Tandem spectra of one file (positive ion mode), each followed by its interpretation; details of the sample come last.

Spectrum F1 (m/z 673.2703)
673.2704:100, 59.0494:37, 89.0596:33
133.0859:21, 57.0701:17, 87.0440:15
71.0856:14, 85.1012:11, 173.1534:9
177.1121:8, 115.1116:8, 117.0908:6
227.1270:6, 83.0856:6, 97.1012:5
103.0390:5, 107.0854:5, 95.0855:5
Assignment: Formula candidates: C31H45O16+ (100% of fragment height). The first would be C31H44O16 as [M+H]+. If C31H45O16+: fragment formulas: 227.1270 C12H19O4+, 177.1121 C8H17O4+, 173.1534 C10H21O2+, 133.0859 C6H13O3+, 117.0908 C6H13O2+, 115.1116 C7H15O+, 107.0854 C8H11+, 103.0390 C4H7O3+, 97.1012 C7H13+, 95.0855 C7H11+, 89.0596 C4H9O2+, 87.0440 C4H7O2+, 85.1012 C6H13+, 83.0856 C6H11+, 71.0856 C5H11+, 59.0494 C3H7O+, 57.0701 C4H9+. Retention time: 7.5 min.

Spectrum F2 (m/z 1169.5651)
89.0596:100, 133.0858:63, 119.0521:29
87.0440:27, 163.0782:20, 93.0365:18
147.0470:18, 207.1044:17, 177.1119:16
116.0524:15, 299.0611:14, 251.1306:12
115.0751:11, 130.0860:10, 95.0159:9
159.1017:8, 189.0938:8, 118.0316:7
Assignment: Small ions: 159.1017 C8H15O3+, 133.0858 C6H13O3+, 130.0860 C6H12NO2+, 115.0751 C6H11O2+, 89.0596 C4H9O2+, 87.0440 C4H7O2+. Retention time: 8.7 min.

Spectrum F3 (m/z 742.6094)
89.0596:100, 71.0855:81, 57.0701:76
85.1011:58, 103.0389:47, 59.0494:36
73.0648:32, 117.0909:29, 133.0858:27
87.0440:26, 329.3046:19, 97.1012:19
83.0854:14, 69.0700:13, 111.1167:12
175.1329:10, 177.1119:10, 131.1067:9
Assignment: Small ions: 133.0858 C6H13O3+, 131.1067 C7H15O2+, 117.0909 C6H13O2+, 111.1167 C8H15+, 103.0389 C4H7O3+, 97.1012 C7H13+, 89.0596 C4H9O2+, 87.0440 C4H7O2+, 85.1011 C6H13+, 83.0854 C6H11+, 73.0648 C4H9O+, 71.0855 C5H11+, 69.0700 C5H9+, 59.0494 C3H7O+, 57.0701 C4H9+. Retention time: 9.2 min.

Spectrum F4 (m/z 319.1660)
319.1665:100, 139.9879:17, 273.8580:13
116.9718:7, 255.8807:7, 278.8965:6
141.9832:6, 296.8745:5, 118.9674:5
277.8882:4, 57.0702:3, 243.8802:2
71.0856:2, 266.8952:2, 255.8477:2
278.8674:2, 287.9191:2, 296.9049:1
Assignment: Small ions: 71.0856 C5H11+, 57.0702 C4H9+. Retention time: 12.1 min.

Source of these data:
Source given for the study: built environment
Mass spectrometer: Q Exactive
Surface location: freezer_room_doorhandle
Material: metal surface swab
Setting: research building
Method: C18 positive ESI Q Exactive Plus
Extract: 50% ethanol
Title: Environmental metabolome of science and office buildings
Keywords: built environment
